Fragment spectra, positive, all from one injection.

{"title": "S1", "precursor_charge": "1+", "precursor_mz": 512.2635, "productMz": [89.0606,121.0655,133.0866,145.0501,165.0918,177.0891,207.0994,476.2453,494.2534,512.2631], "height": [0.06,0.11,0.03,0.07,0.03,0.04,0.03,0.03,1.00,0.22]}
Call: Likely formula C27H39NO7 ([M+Na]+, ion C27H39NNaO7+). Another ion of the same compound would help confirm this. tR 335 s.
Peak assignments: 512.2631: C27H39NNaO7+ precursor; 494.2534: C27H37NNaO6+; 177.0891: C9H14NaO2+; 145.0501: C6H9O4+; 121.0655: C8H9O+

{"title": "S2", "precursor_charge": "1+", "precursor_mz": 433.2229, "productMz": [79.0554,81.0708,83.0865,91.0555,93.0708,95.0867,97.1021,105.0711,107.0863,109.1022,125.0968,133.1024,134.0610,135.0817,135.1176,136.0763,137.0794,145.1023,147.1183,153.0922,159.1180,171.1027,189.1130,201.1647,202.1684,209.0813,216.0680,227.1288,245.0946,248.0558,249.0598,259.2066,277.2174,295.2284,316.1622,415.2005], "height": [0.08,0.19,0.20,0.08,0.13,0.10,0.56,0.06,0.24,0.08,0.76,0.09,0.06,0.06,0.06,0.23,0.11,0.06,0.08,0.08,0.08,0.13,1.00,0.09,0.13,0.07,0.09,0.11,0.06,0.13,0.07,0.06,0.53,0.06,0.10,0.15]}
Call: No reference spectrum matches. No confident formula. By mass alone: 171.1027 C9H15O3+, 159.1180 C12H15+, 153.0922 C9H13O2+, 145.1023 C11H13+, 136.0763 C8H10NO+, 135.1176 C10H15+, 135.0817 C9H11O+, 133.1024 C10H13+, 125.0968 C8H13O+, 109.1022 C8H13+, 107.0863 C8H11+, 97.1021 C7H13+, 95.0867 C7H11+, 93.0708 C7H9+, 83.0865 C6H11+, 81.0708 C6H9+. Often a marker: 136.0763 (tyrosine immonium); isomers are possible. tR 335 s.

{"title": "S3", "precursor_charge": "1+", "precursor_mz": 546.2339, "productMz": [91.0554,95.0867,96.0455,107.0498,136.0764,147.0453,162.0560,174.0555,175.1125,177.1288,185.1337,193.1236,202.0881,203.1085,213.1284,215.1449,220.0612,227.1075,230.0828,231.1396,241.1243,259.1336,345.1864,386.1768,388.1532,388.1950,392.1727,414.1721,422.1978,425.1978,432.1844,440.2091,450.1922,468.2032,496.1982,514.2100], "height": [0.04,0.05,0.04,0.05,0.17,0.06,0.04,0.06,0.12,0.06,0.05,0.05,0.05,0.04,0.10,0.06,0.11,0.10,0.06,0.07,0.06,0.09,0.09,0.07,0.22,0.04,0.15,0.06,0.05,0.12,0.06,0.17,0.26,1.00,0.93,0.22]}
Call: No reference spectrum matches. Formula candidates: C28H36NO10+ (100% of fragment height). Assuming C28H36NO10+: fragments: 514.2100 C27H32NO9+, 496.1982 C27H30NO8+, 468.2032 C26H30NO7+, 450.1922 C26H28NO6+, 440.2091 C25H30NO6+, 432.1844 C26H26NO5+, 425.1978 C25H29O6+, 422.1978 C25H28NO5+, 414.1721 C26H24NO4+, 392.1727 C20H26NO7+, 386.1768 C25H24NO3+, 345.1864 C24H25O2+, 259.1336 C16H19O3+, 241.1243 C16H17O2+, 231.1396 C15H19O2+, 230.0828 C13H12NO3+, 227.1075 C15H15O2+, 220.0612 C11H10NO4+, 215.1449 C15H19O+, 213.1284 C15H17O+, 203.1085 C13H15O2+, 202.0881 C12H12NO2+, 193.1236 C12H17O2+, 185.1337 C14H17+, 177.1288 C12H17O+, 175.1125 C12H15O+, 174.0555 C10H8NO2+, 162.0560 C9H8NO2+, 147.0453 C9H7O2+, 136.0764 C8H10NO+, 107.0498 C7H7O+, 96.0455 C5H6NO+, 95.0867 C7H11+, 91.0554 C7H7+. tR 335 s.

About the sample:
Organism: Epicoccum nigrum
Instrument: Q Exactive
Preparation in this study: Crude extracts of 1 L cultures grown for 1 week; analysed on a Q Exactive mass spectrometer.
Material: crude extract of culture
Setting: dark
Time: 1 week
Strain: cf0051
Title: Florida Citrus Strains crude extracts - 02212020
